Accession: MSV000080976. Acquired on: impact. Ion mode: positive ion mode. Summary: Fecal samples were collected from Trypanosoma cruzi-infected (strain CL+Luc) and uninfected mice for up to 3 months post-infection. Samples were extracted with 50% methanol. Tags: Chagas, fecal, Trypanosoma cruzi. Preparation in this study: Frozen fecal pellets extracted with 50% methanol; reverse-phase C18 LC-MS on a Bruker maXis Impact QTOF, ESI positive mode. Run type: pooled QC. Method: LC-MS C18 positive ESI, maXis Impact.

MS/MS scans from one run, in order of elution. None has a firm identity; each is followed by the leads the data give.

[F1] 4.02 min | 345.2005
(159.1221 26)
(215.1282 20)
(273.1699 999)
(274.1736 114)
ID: Formula candidates: C20H29N2OS+ (score 0.33, explains 70%). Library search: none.

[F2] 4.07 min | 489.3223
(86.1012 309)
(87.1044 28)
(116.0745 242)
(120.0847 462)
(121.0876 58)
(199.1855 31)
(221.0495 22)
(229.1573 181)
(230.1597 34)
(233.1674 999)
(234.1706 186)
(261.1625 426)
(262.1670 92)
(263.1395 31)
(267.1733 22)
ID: Best ion formula, uncertain: C29H45O6+. This spectrum alone may not be enough to confirm it. Much of the strong signal is not assigned to this ion.

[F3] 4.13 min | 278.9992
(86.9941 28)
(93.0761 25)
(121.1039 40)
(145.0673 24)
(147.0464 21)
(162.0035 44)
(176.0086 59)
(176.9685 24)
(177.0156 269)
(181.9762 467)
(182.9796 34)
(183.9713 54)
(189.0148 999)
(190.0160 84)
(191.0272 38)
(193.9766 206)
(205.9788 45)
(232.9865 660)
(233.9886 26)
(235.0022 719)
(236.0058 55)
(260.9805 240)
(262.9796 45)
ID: Formula candidates: C10H9FKN2O2S+ (score 0.49, explains 72%). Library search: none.

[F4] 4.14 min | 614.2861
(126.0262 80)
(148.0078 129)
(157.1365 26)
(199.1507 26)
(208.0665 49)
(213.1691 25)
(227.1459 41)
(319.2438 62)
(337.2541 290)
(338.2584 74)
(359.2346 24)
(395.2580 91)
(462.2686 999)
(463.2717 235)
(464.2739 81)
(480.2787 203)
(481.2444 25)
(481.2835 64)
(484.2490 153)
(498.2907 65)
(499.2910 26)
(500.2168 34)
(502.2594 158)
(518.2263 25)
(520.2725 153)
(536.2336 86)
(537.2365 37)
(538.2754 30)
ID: [M+NH4]+ of C26H45NO10S2; a weak lead is 3-Sulfocholyltaurine, CC(CCC(=O)NCCS(=O)(=O)O)C1CCC2C3C(O)CC4CC(OS(=O)(=O)O)CCC4(C)C3CC(O)C12C or something close to it. Likely class: Steroids and steroid derivatives. The selected precursor is its M+1 isotope peak. Estimated probability 0.51.

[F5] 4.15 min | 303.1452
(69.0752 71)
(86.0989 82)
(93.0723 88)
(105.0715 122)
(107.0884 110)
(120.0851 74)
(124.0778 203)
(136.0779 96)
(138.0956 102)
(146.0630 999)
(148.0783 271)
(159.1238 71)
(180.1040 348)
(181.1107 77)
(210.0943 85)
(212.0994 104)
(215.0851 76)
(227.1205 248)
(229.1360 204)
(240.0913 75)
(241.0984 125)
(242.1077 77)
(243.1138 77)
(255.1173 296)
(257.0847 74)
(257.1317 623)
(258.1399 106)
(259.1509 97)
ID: No formula scored well. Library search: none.

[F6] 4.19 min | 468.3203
(86.1009 42)
(93.0751 23)
(95.0647 35)
(110.0748 544)
(111.0797 54)
(120.0843 24)
(126.0947 24)
(145.1043 24)
(156.0799 999)
(157.0823 61)
(166.0894 77)
(180.1057 87)
(213.1645 61) (C16H21+)
(241.1591 34)
(278.1890 31)
(285.1701 34)
(344.1712 120)
(345.1804 220)
(346.1864 61)
(420.2826 25)
(422.3023 38)
(423.3026 20)
(466.2912 96)
ID: Best ion formula, uncertain: C28H42N3O3+. A better scan would help confirm this. Estimated probability 0.59.
Ranked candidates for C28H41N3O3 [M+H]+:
  0.15 CCC=CCC=CCC=CCC=CCC=CCCCCCC(=O)NC(Cc1ncc[nH]1)C(=O)O
  0.85 something else

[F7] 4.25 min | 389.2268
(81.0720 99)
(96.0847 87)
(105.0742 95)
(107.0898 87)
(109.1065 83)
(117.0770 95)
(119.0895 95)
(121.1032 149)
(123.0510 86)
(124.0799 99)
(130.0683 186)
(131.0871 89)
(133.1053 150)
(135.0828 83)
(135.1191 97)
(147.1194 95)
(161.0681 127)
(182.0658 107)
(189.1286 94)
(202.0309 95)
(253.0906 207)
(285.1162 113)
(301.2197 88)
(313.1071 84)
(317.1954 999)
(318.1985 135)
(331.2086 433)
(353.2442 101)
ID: No formula scored well. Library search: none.

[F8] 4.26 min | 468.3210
(86.1015 37)
(109.1051 43)
(110.0751 489)
(111.0778 40)
(119.0869 22)
(120.0856 22)
(147.1167 21)
(155.1114 48)
(156.0803 999) (C11H10N+)
(157.0832 95)
(157.1358 39)
(173.1211 22)
(180.1068 56)
(217.1355 21)
(244.1696 26)
(277.2185 21)
(391.2370 21)
(422.3030 120)
(423.3016 32)
(466.2895 62)
ID: [M+H]+ of C28H41N3O3; a weak lead is CCC=CCC=CCC=CCC=CCC=CCCCCCC(=O)NC(Cc1ncc[nH]1)C(=O)O or something close to it. A better scan would help confirm this. Estimated probability 0.50.
Ranked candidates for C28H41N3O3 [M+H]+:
  0.15 CCC=CCC=CCC=CCC=CCC=CCCCCCC(=O)NC(Cc1ncc[nH]1)C(=O)O
  0.85 something else

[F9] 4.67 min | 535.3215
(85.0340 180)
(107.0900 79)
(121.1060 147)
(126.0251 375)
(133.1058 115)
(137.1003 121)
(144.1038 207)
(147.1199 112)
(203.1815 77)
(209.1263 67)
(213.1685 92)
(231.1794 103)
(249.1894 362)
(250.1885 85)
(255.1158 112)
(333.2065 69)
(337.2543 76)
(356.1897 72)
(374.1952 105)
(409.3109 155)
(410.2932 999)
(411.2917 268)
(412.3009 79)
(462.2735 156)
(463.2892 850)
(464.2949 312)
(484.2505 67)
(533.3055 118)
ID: Formula candidates: C29H47N2O5S+ (score 0.08, explains 87%). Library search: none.

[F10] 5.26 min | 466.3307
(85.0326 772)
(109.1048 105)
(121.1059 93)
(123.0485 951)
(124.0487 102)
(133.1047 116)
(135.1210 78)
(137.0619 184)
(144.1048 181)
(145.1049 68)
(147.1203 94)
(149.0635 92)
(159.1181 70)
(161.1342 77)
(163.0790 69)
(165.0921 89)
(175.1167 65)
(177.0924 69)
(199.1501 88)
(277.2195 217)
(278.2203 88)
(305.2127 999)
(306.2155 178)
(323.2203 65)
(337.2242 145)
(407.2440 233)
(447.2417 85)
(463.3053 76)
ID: No formula scored well. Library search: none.

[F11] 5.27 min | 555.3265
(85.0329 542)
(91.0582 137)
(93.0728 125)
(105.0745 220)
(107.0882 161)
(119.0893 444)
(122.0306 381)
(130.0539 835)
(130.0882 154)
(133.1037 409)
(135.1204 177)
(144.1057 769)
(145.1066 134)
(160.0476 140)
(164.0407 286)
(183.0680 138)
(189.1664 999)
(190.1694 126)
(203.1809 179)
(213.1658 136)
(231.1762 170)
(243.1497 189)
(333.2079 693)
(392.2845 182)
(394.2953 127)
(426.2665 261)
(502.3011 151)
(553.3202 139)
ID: No formula scored well. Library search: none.

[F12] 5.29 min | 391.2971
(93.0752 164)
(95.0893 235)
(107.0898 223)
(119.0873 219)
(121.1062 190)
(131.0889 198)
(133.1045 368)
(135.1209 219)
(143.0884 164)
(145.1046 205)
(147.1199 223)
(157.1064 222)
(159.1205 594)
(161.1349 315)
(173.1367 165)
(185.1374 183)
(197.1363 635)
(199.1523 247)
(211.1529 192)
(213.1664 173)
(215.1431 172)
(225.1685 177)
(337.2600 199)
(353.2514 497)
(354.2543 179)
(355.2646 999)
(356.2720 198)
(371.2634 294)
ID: No formula scored well. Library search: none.

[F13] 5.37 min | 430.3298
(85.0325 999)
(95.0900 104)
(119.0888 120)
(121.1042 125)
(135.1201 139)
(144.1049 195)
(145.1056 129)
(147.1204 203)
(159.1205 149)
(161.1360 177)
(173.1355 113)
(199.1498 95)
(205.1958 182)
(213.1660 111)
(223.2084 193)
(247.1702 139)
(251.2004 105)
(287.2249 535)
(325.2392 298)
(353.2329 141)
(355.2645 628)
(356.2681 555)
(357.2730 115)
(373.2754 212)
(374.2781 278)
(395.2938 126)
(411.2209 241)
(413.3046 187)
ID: Mass differences fit NH3 to 413.3046, H2O + NH3 to 395.2938. No formula scored well. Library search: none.

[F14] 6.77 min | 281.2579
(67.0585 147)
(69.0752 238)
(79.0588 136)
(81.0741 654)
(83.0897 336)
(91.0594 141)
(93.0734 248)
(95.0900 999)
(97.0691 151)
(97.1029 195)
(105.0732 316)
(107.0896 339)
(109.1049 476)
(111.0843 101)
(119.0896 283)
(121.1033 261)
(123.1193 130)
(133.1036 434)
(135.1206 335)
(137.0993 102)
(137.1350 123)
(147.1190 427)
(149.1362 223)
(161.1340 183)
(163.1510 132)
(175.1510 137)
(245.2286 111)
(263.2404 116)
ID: No formula scored well. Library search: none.

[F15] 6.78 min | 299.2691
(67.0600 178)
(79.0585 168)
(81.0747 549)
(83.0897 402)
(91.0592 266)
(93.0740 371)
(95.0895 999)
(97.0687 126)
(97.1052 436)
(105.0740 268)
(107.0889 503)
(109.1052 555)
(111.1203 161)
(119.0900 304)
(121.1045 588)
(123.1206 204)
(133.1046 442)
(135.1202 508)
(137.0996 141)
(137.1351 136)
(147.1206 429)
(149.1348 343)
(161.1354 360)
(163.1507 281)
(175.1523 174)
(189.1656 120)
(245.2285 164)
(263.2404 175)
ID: No formula scored well. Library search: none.

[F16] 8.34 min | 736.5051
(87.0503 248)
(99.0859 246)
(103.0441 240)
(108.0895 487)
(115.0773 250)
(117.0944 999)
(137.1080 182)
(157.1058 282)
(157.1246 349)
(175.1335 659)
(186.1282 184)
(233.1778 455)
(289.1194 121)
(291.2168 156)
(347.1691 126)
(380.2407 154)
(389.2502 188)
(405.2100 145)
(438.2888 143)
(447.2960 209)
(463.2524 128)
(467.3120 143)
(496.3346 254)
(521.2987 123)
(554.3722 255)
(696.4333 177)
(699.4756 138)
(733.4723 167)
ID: No formula scored well. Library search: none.

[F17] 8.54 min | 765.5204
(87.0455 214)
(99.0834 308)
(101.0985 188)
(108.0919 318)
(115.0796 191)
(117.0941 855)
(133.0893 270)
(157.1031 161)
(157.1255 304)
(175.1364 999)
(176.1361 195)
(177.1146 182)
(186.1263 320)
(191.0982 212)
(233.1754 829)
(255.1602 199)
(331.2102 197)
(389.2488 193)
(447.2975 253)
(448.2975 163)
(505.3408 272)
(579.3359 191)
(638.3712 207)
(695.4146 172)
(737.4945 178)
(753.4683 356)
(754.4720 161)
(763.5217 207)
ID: Mass differences fit C2H4 to 737.4945. No formula scored well. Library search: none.

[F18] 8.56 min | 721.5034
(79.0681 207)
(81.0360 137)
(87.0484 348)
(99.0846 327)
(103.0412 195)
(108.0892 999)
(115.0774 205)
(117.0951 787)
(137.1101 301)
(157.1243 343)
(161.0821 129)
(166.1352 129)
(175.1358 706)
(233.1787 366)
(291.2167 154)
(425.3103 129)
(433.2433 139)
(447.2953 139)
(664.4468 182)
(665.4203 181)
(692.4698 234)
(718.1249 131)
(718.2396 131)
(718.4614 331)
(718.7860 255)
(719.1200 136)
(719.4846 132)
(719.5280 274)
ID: No formula scored well. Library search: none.

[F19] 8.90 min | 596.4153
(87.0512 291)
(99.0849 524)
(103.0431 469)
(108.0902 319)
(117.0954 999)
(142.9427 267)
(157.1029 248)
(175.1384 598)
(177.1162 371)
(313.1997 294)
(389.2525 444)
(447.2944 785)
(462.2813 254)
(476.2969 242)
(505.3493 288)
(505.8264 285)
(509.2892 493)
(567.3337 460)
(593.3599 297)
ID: Mass differences fit C3H9NO2 to 505.3493. No formula scored well. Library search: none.
